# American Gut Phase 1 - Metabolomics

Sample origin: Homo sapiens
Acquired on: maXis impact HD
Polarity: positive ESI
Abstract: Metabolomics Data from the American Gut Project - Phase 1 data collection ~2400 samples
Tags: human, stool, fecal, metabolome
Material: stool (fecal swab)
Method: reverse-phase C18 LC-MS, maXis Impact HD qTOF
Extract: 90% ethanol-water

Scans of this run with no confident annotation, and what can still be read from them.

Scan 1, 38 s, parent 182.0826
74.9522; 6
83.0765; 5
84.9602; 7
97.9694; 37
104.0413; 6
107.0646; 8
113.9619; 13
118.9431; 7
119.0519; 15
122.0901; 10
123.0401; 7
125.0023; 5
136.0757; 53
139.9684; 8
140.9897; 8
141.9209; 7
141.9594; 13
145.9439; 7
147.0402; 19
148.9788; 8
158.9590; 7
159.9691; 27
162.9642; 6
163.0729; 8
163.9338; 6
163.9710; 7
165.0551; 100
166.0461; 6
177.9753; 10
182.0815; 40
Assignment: Losses from the precursor: NH3 to 165.0551, CH2O2 to 136.0757. Low-mass fragments fit 136.0757 C8H10NO+.

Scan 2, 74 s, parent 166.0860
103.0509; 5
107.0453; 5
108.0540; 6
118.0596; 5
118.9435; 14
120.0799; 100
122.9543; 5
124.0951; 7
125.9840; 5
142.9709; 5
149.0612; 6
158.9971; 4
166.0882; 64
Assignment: Losses from the precursor: CH2O2 to 120.0799. Low-mass fragments fit 120.0799 C8H10N+. Ranked ion formulas (unconfirmed): C9H12NO2+, score 0.61. The first would be C9H11NO2 as [M+H]+. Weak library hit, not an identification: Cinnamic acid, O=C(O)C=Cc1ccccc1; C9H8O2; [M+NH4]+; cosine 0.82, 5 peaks.

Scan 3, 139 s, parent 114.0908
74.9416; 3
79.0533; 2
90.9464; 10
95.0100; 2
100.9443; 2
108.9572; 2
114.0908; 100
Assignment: The ion is C6H12NO+. A better scan would help confirm this.
